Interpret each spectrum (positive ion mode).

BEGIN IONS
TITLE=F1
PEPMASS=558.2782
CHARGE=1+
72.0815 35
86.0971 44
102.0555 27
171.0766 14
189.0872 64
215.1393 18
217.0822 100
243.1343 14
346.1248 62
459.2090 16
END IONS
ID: Ion formula probably C24H40N5O10+. Eluted at 113 s.
Fragment ions: 72.0815 = C4H10N+; 86.0971 = C5H12N+; 102.0555 = C4H8NO2+; 171.0766 = C7H11N2O3+; 189.0872 = C7H13N2O4+; 215.1393 = C10H19N2O3+; 217.0822 = C8H13N2O5+; 243.1343 = C11H19N2O4+; 346.1248 = C13H20N3O8+; 459.2090 = C19H31N4O9+ (loss of C5H9NO)

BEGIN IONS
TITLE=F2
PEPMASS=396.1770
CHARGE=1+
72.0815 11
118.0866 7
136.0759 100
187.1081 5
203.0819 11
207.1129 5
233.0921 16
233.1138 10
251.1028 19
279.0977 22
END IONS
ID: [M+H]+ of C18H25N3O7; a weak lead is Tyr-Asp-Val, CC(C)C(NC(=O)C(CC(=O)O)NC(=O)C(N)Cc1ccc(O)cc1)C(=O)O or something close to it. Eluted at 90 s.
Fragment ions: 72.0815 = C4H10N+; 118.0866 = C5H12NO2+; 136.0759 = C8H10NO+; 187.1081 = C8H15N2O3+; 203.0819 = C11H11N2O2+; 207.1129 = C11H15N2O2+; 233.0921 = C12H13N2O3+; 233.1138 = C9H17N2O5+; 251.1028 = C12H15N2O4+; 279.0977 = C13H15N2O5+
Candidates for C18H25N3O7 [M+H]+, with the chance of each: Tyr-Asp-Val, CC(C)C(NC(=O)C(CC(=O)O)NC(=O)C(N)Cc1ccc(O)cc1)C(=O)O: 0.63; other: 0.37

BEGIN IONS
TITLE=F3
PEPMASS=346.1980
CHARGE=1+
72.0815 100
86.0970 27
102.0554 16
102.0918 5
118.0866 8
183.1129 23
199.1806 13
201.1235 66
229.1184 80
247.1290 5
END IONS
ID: Ion C15H28N3O6+, likely [M+H]+ of C15H27N3O6; structure open. Eluted at 65 s.
Fragment ions: 72.0815 = C4H10N+; 86.0970 = C5H12N+; 102.0554 = C4H8NO2+; 102.0918 = C5H12NO+; 118.0866 = C5H12NO2+; 183.1129 = C9H15N2O2+; 199.1806 = C11H23N2O+; 201.1235 = C9H17N2O3+; 229.1184 = C10H17N2O4+; 247.1290 = C10H19N2O5+ (loss of C5H9NO)
Candidates for C15H27N3O6 [M+H]+, with the chance of each: Val-Glu-Val, CC(C)C(N)C(=O)NC(CCC(=O)O)C(=O)NC(C(=O)O)C(C)C: 0.28; Glu-Val-Val, CC(C)C(NC(=O)C(NC(=O)C(N)CCC(=O)O)C(C)C)C(=O)O: 0.10; other: 0.62

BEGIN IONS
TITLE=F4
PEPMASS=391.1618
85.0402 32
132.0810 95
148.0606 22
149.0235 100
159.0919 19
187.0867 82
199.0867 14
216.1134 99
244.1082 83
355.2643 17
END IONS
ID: Likely NCC(=O)NC(Cc1c[nH]c2ccccc12)C(=O)NC(CCC(=O)O)C(=O)O or a close isomer (C18H22N4O6, [M+H]+). Eluted at 83 s.
Fragment ions: 85.0402 = C3H5N2O+; 132.0810 = C9H10N+; 148.0606 = C5H10NO4+; 149.0235 = C8H5O3+; 159.0919 = C10H11N2+; 187.0867 = C11H11N2O+; 199.0867 = C12H11N2O+; 216.1134 = C12H14N3O+; 244.1082 = C13H14N3O2+
Candidates for C18H22N4O6 [M+H]+, with the chance of each: NCC(=O)NC(Cc1c[nH]c2ccccc12)C(=O)NC(CCC(=O)O)C(=O)O: 0.74; other: 0.26

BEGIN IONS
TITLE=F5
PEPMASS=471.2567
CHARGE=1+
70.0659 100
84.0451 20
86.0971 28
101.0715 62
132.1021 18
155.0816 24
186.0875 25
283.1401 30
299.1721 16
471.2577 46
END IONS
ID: Ion formula probably C20H35N6O7+. Eluted at 60 s.
Fragment ions: 70.0659 = C4H8N+; 84.0451 = C4H6NO+; 86.0971 = C5H12N+; 101.0715 = C4H9N2O+; 132.1021 = C6H14NO2+; 155.0816 = C7H11N2O2+; 186.0875 = C7H12N3O3+; 283.1401 = C12H19N4O4+; 299.1721 = C13H23N4O4+; 471.2577 = precursor

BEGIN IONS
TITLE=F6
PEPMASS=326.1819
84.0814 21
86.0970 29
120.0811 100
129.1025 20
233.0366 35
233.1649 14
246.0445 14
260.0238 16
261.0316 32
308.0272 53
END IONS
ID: Ion formula probably C14H24N5O4+. This spectrum alone may not be enough to confirm it. Eluted at 78 s.
Fragment ions: 84.0814 = C5H10N+; 86.0970 = C5H12N+; 120.0811 = C8H10N+; 129.1025 = C6H13N2O+; 233.1649 = C12H19N5+•

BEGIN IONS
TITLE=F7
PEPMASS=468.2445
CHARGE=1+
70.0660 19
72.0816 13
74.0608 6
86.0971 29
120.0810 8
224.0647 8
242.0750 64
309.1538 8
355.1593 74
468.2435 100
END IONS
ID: Ion formula probably C19H35N5NaO7+. This ion alone may not settle the call. Eluted at 125 s.
Fragment ions: 70.0660 = C4H8N+; 72.0816 = C4H10N+; 74.0608 = C3H8NO+; 86.0971 = C5H12N+; 120.0810 = C8H10N+; 224.0647 = C7H11N3NaO4+; 242.0750 = C7H13N3NaO5+; 309.1538 = C12H22N4NaO4+; 355.1593 = C13H24N4NaO6+; 468.2435 = precursor

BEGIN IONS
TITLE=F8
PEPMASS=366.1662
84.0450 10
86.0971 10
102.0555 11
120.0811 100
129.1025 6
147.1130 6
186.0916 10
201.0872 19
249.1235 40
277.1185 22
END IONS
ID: Ion C17H24N3O6+, likely [M+H]+ of C17H23N3O6; structure open. Eluted at 67 s.
Fragment ions: 84.0450 = C4H6NO+; 86.0971 = C5H12N+; 102.0555 = C4H8NO2+; 120.0811 = C8H10N+; 129.1025 = C6H13N2O+; 147.1130 = C6H15N2O2+; 186.0916 = C12H12NO+; 201.0872 = C8H13N2O4+; 249.1235 = C13H17N2O3+; 277.1185 = C14H17N2O4+ (loss of C3H7NO2)

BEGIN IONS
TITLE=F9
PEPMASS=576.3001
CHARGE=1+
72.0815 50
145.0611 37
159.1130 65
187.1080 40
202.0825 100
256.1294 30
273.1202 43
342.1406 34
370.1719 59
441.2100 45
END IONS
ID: By mass alone: 159.1130 C7H15N2O2+, 145.0611 C5H9N2O3+, 72.0815 C4H10N+. Eluted at 69 s.

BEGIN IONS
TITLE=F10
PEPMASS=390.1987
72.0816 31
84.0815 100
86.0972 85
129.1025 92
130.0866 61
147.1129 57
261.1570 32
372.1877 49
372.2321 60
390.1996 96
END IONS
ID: Precursor loses H2O to 372.1877, C5H7NO3 to 261.1570. Formula candidates: C15H28N5O7+ 0.54. The first would be C15H27N5O7 as [M+H]+. If C15H28N5O7+: fragments: 372.1877 C15H26N5O6+, 261.1570 C10H21N4O4+, 147.1129 C6H15N2O2+, 130.0866 C6H12NO2+, 129.1025 C6H13N2O+, 86.0972 C5H12N+, 84.0815 C5H10N+, 72.0816 C4H10N+. Eluted at 76 s.

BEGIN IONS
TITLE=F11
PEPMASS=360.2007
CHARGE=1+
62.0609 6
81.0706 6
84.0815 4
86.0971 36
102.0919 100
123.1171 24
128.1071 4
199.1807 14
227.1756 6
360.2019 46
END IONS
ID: By mass alone: 123.1171 C9H15+, 102.0919 C5H12NO+, 86.0971 C5H12N+, 81.0706 C6H9+. Commonly read as 86.0971 (leucine or isoleucine immonium), though other structures fit. Formula candidates: C17H30NO7+ 0.26. Eluted at 64 s.

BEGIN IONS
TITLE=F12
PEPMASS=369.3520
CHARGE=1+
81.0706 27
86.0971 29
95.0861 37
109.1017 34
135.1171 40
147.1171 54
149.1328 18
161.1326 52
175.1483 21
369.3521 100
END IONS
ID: By mass alone: 161.1326 C12H17+, 149.1328 C11H17+, 147.1171 C11H15+, 135.1171 C10H15+, 109.1017 C8H13+, 95.0861 C7H11+, 86.0971 C5H12N+, 81.0706 C6H9+. Commonly read as 86.0971 (leucine or isoleucine immonium), though other structures fit. Eluted at 65 s.

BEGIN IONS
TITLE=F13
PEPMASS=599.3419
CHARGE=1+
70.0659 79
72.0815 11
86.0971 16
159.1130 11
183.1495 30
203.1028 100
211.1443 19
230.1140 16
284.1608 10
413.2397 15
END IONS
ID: Ion formula probably C27H47N6O9+. This spectrum alone may not be enough to confirm it. Eluted at 124 s.
Fragment ions: 70.0659 = C4H8N+; 72.0815 = C4H10N+; 86.0971 = C5H12N+; 159.1130 = C7H15N2O2+; 183.1495 = C10H19N2O+; 203.1028 = C8H15N2O4+; 211.1443 = C11H19N2O2+; 230.1140 = C9H16N3O4+; 284.1608 = C13H22N3O4+; 413.2397 = C19H33N4O6+

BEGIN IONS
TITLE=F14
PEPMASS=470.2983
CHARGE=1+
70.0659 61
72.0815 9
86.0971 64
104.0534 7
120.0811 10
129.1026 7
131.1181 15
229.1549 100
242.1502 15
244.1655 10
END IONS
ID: [M+H]+ of C22H39N5O6; a weak lead is CCC(C)C(NC(=O)C1CCCN1C(=O)C(CCC(N)=O)NC(=O)C(N)CC(C)C)C(=O)O or something close to it. Eluted at 124 s.
Fragment ions: 70.0659 = C4H8N+; 72.0815 = C4H10N+; 86.0971 = C5H12N+; 120.0811 = C8H10N+; 129.1026 = C6H13N2O+; 131.1181 = C6H15N2O+; 229.1549 = C11H21N2O3+; 242.1502 = C11H20N3O3+; 244.1655 = C11H22N3O3+

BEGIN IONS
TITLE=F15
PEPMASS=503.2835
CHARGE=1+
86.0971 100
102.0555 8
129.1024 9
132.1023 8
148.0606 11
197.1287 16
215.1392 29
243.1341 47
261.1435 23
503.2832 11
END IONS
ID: By mass alone: 148.0606 C5H10NO4+, 132.1023 C6H14NO2+, 129.1024 C6H13N2O+, 102.0555 C4H8NO2+, 86.0971 C5H12N+. Eluted at 117 s.

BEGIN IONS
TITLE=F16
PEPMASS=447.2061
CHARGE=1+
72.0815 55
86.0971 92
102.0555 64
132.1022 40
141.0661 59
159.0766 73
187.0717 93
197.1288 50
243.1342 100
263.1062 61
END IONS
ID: By mass alone: 159.0766 C6H11N2O3+, 141.0661 C6H9N2O2+, 132.1022 C6H14NO2+, 102.0555 C4H8NO2+, 86.0971 C5H12N+, 72.0815 C4H10N+. Commonly read as 86.0971 (leucine or isoleucine immonium), though other structures fit. Eluted at 68 s.

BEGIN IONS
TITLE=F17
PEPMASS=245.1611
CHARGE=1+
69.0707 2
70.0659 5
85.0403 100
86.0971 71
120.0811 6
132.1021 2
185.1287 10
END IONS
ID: Ion formula probably C10H21N4O3+. This spectrum alone may not be enough to confirm it. Eluted at 94 s.
Fragment ions: 70.0659 = C4H8N+; 85.0403 = C3H5N2O+; 86.0971 = C5H12N+; 120.0811 = C8H10N+; 185.1287 = C9H17N2O2+ (loss of CH4N2O)

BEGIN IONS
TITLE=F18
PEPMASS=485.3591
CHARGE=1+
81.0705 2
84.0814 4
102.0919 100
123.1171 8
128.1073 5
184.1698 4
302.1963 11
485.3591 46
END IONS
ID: [M+H]+ of C26H48N2O6, probably CC1(C)CC(OC(=O)CCC(=O)OC2CC(C)(C)N(CCO)C(C)(C)C2)CC(C)(C)N1CCO. Likely class: Piperidines. Eluted at 86 s.
Fragment ions: 84.0814 = C5H10N+ tetrahydropyridinium (piperidine type); 102.0919 = C5H12NO+; 123.1171 = C9H15+; 128.1073 = C7H14NO+; 302.1963 = C15H28NO5+; 485.3591 = precursor
Candidates for C26H48N2O6 [M+H]+, with the chance of each: CC1(C)CC(OC(=O)CCC(=O)OC2CC(C)(C)N(CCO)C(C)(C)C2)CC(C)(C)N1CCO: 0.72; CCON1C(C)(C)CC(OC(=O)CCC(=O)OC2CC(C)(C)N(OCC)C(C)(C)C2)CC1(C)C: 0.04; other: 0.24

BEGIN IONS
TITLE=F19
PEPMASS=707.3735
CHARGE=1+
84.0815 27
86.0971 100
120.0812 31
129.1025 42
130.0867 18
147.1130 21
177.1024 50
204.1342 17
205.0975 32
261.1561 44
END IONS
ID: By mass alone: 147.1130 C6H15N2O2+, 130.0867 C6H12NO2+, 129.1025 C6H13N2O+, 120.0812 C8H10N+, 86.0971 C5H12N+, 84.0815 C5H10N+. Commonly read as 120.0812 (phenylalanine immonium), 86.0971 (leucine or isoleucine immonium), 84.0815 (lysine or pipecolate immonium), though other structures fit. Eluted at 116 s.

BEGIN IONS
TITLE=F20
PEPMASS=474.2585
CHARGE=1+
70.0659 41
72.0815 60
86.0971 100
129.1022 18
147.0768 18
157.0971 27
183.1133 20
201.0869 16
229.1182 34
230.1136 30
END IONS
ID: Ion formula probably C20H36N5O8+. This spectrum alone may not be enough to confirm it. Eluted at 72 s.
Fragment ions: 70.0659 = C4H8N+; 72.0815 = C4H10N+; 86.0971 = C5H12N+; 129.1022 = C6H13N2O+; 147.0768 = C5H11N2O3+; 157.0971 = C7H13N2O2+; 183.1133 = C9H15N2O2+; 201.0869 = C8H13N2O4+; 229.1182 = C10H17N2O4+; 230.1136 = C9H16N3O4+

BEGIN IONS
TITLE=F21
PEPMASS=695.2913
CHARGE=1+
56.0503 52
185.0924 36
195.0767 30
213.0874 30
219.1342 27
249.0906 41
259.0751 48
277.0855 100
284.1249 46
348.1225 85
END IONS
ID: Unknown. Eluted at 88 s.

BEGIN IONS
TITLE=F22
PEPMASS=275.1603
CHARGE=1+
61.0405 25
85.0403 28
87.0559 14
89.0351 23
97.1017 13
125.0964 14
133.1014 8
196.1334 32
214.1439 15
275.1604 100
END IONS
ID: Ion formula probably C12H23N2O5+. Eluted at 115 s.
Fragment ions: 85.0403 = C3H5N2O+; 87.0559 = C3H7N2O+; 89.0351 = C2H5N2O2+; 97.1017 = C7H13+; 125.0964 = C8H13O+; 133.1014 = C10H13+; 196.1334 = C11H18NO2+ (loss of CH5NO3); 214.1439 = C11H20NO3+ (loss of CH3NO2); 275.1604 = precursor

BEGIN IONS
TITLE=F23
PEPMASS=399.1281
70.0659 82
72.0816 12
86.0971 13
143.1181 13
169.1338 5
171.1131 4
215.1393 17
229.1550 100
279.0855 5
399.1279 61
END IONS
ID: The ion is C17H20N4NaO6+. Eluted at 120 s.
Fragment ions: 70.0659 = C4H8N+; 72.0816 = C4H10N+; 86.0971 = C5H12N+; 143.1181 = C7H15N2O+; 169.1338 = C9H17N2O+; 279.0855 = C13H12N4NaO2+; 399.1279 = precursor

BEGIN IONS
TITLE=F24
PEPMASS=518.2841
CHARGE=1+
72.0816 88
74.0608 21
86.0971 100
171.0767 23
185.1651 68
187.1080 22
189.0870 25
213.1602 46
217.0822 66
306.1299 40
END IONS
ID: Ion formula probably C22H40N5O9+. This spectrum alone may not be enough to confirm it. Eluted at 68 s.
Fragment ions: 72.0816 = C4H10N+; 74.0608 = C3H8NO+; 86.0971 = C5H12N+; 171.0767 = C7H11N2O3+; 185.1651 = C10H21N2O+; 187.1080 = C8H15N2O3+; 189.0870 = C7H13N2O4+; 213.1602 = C11H21N2O2+; 217.0822 = C8H13N2O5+; 306.1299 = C11H20N3O7+

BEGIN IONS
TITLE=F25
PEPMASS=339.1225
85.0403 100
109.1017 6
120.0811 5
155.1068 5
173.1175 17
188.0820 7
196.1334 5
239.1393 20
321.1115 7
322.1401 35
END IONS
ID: By mass alone: 173.1175 C9H17O3+, 155.1068 C9H15O2+, 120.0811 C8H10N+, 109.1017 C8H13+, 85.0403 C3H5N2O+. Eluted at 108 s.

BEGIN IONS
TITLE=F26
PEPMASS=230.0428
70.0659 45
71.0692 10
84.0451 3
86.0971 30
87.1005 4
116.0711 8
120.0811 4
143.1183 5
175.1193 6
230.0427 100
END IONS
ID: By mass alone: 116.0711 C5H10NO2+, 84.0451 C4H6NO+. Eluted at 82 s.

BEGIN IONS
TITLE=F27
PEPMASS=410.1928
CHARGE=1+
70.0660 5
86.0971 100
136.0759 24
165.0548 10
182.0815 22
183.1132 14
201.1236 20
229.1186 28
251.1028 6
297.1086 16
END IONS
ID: [M+H]+ of C19H27N3O7; a weak lead is Ile-Asp-Tyr, CCC(C)C(N)C(=O)NC(CC(=O)O)C(=O)NC(Cc1ccc(O)cc1)C(=O)O or something close to it. Eluted at 100 s.
Fragment ions: 70.0660 = C4H8N+; 86.0971 = C5H12N+; 136.0759 = C8H10NO+; 165.0548 = C9H9O3+; 182.0815 = C9H12NO3+; 183.1132 = C9H15N2O2+; 201.1236 = C9H17N2O3+; 229.1186 = C10H17N2O4+; 251.1028 = C12H15N2O4+; 297.1086 = C13H17N2O6+
Candidates for C19H27N3O7 [M+H]+, with the chance of each: Ile-Asp-Tyr, CCC(C)C(N)C(=O)NC(CC(=O)O)C(=O)NC(Cc1ccc(O)cc1)C(=O)O: 0.37; Leu-Asp-Tyr, CC(C)CC(N)C(=O)NC(CC(=O)O)C(=O)NC(Cc1ccc(O)cc1)C(=O)O: 0.08; other: 0.55

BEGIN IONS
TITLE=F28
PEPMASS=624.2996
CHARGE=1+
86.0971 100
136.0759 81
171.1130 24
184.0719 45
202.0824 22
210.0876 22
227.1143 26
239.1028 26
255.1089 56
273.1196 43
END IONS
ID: By mass alone: 171.1130 C8H15N2O2+, 136.0759 C8H10NO+, 86.0971 C5H12N+. Commonly read as 136.0759 (tyrosine immonium), though other structures fit. Eluted at 85 s.

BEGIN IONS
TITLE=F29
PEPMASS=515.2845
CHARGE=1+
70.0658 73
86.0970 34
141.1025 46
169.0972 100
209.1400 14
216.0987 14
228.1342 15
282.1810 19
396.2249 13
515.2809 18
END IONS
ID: By mass alone: 169.0972 C8H13N2O2+, 141.1025 C7H13N2O+, 86.0970 C5H12N+, 70.0658 C4H8N+. Commonly read as 86.0970 (leucine or isoleucine immonium), 70.0658 (proline immonium), though other structures fit. Eluted at 66 s.

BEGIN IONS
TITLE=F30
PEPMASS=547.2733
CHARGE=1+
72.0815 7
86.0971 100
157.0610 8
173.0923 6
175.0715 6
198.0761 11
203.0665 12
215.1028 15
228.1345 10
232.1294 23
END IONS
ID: By mass alone: 173.0923 C7H13N2O3+, 157.0610 C6H9N2O3+, 86.0971 C5H12N+, 72.0815 C4H10N+. Commonly read as 86.0971 (leucine or isoleucine immonium), though other structures fit. Eluted at 107 s.

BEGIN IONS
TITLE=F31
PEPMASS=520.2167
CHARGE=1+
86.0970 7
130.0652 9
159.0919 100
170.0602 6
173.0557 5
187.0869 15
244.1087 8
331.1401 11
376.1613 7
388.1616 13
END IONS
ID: By mass alone: 173.0557 C6H9N2O4+, 159.0919 C10H11N2+, 130.0652 C9H8N+, 86.0970 C5H12N+. Commonly read as 159.0919 (tryptophan immonium), though other structures fit. Eluted at 60 s.

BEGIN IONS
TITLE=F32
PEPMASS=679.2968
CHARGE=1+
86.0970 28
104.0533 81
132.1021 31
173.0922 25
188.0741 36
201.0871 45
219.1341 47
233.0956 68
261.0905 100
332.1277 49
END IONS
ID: By mass alone: 173.0922 C7H13N2O3+, 132.1021 C6H14NO2+, 86.0970 C5H12N+. Commonly read as 86.0970 (leucine or isoleucine immonium), though other structures fit. Eluted at 115 s.

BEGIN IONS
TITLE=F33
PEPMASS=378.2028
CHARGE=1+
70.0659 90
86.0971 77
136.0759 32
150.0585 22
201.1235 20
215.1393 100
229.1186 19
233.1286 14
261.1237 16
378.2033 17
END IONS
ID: [M+H]+ of C19H27N3O5; a weak lead is Tyr-Pro-Val, CC(C)C(NC(=O)C1CCCN1C(=O)C(N)Cc1ccc(O)cc1)C(=O)O or something close to it. Eluted at 101 s.
Fragment ions: 70.0659 = C4H8N+; 86.0971 = C5H12N+; 136.0759 = C8H10NO+; 201.1235 = C9H17N2O3+; 215.1393 = C10H19N2O3+; 229.1186 = C10H17N2O4+; 233.1286 = C13H17N2O2+; 261.1237 = C14H17N2O3+; 378.2033 = precursor
Candidates for C19H27N3O5 [M+H]+, with the chance of each: Tyr-Pro-Val, CC(C)C(NC(=O)C1CCCN1C(=O)C(N)Cc1ccc(O)cc1)C(=O)O: 0.63; Pro-Tyr-Val, CC(C)C(NC(=O)C(Cc1ccc(O)cc1)NC(=O)C1CCCN1)C(=O)O: 0.03; other: 0.34

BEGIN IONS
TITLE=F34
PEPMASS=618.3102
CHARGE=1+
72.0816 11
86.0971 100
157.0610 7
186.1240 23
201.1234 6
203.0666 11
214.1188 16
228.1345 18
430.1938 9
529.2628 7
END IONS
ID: By mass alone: 157.0610 C6H9N2O3+, 86.0971 C5H12N+. Commonly read as 86.0971 (leucine or isoleucine immonium), though other structures fit. Eluted at 100 s.

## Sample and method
Organism or sample type: Mus musculus
Acquired on: Q Exactive
Treatment: no spike-in
Genotype: ApoE knockout
Material: feces
Dataset: ApoE KO additional experiments with bile acids
Keywords: Fecal, Mice, Bile acids
